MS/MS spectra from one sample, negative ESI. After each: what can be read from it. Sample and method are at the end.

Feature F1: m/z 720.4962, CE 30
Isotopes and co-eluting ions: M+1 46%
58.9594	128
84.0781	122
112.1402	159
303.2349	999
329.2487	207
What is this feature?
Tentative composition C41H71NO7P-. Observed at 16.5 min.

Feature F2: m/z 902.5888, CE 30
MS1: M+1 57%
58.9908	74
78.9589	448	O3P-
152.9956	905	C3H6O5P-
262.0083	97
283.2655	999
305.2484	160	C20H33O2-
307.2630	830	C20H35O2-
327.2320	454	C22H31O2-
329.2475	134	C22H33O2-
338.0665	90	C18H12NO6-
419.2550	110
532.3428	95	C34H46NO4-
546.2790	169
606.8776	98
842.5632	156
856.5042	180
857.9601	115
What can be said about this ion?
The ion is C51H85NO10P-. This scan alone may not settle the call. Confidence 0.96. Observed at 16.5 min.

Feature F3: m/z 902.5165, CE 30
69.9908	77
78.9588	421	O3P-
152.9955	999
188.2132	83
281.2981	107
283.2394	72
283.2658	926
305.2450	114	C18H32F3-
307.2630	738	C20H35O2-
327.2327	471	C22H31O2-
329.2496	121	C19H34FO3-
419.2569	158
546.2819	324
856.4994	381
894.9849	108
What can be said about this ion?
Tentative composition C47H76F3NO10P-. This ion alone may not settle the call. Confidence 0.88. The spectrum may be mixed. Observed at 16.5 min.

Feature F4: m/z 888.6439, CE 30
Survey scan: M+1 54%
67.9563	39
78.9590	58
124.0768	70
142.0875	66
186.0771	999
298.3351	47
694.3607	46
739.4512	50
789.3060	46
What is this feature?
No formula scored well. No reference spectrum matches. Observed at 16.4 min.

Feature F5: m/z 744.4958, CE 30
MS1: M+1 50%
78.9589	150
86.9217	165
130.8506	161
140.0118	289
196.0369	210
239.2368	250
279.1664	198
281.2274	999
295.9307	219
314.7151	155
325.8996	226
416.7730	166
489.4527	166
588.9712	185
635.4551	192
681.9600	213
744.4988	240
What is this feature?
The ion is C43H71NO7P-. This scan alone may not settle the call. Observed at 16.7 min.

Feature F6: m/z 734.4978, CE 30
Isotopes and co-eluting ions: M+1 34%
67.0184	81	C4H3O-
78.9589	110	O3P-
152.9960	190	C3H6O5P-
255.2335	999	C16H31O2-
326.1230	107
338.2398	113
482.1512	106
490.1385	105
Annotation?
C38H73NO10P-; most likely C38H74NO10P as [M-H]-. No structure assigned. Confidence 0.93. Observed at 16.8 min.

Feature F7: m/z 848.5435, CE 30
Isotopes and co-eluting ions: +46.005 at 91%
62.8887	31
69.8935	34
78.9587	224	O3P-
113.9033	41
150.1755	40
152.9959	354	C3H6O5P-
249.9970	44	C3H9NO10P-
262.7408	48
283.2642	999	C18H35O2-
327.2309	56	C15H36O5P-
419.2573	71	C21H40O6P-
461.5160	48
473.3001	42
747.4955	153	C43H72O8P-
Annotation?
C47H79NO10P-; most likely C47H80NO10P as [M-H]-. No structure assigned. Confidence 0.82. Observed at 16.8 min.
Structure candidates for C47H80NO10P [M-H]-, most likely first: CCC=CCC=CCC=CCC=CCC=CCC=CCCC(=O)OC(COC(=O)CCCCCCCCCCCCCCCCC)COP(=O)(O)OCCNCC(=O)O, p=13%; CCC=CCC=CCC=CCC=CCC=CCC=CCCC(=O)OC(COC(=O)CCCCCCCCCCCCCCCCC)COP(=O)(O)OCCC(N)C(=O)O (in silico), p=3%; not listed, p=84%

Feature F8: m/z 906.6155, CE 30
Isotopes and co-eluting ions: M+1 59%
59.0135	651	C2H3O2-
71.0138	809	C3H3O2-
76.0174	411
89.0242	999	C3H5O3-
101.0244	904	C4H5O3-
111.9722	464
113.0243	543	C5H5O3-
325.2575	617
414.9188	630
490.9454	549
Annotation?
Tentative composition C47H88NO15-. Likely class: Sphingolipids. Confidence 0.81. Observed at 16.4 min.

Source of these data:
Acquired on: Thermo Q Exactive Orbitrap
Preparation in this study: Heart tissue (15 mg) extracted with 90% isopropanol, dried, reconstituted in acetonitrile/isopropanol/water with Splash Lipidomix standards. C18 reversed-phase UHPLC, Q Exactive Orbitrap, data-dependent MS/MS, positive and negative mode in separate runs.
Run type: pooled QC
Method: negative mode
Sample: treatment: Control Diet; sample source: Heart; chromatography: Reversed phase; Imtakt Cadenza CD-C18 (150 x 2.1mm, 3um)
Project: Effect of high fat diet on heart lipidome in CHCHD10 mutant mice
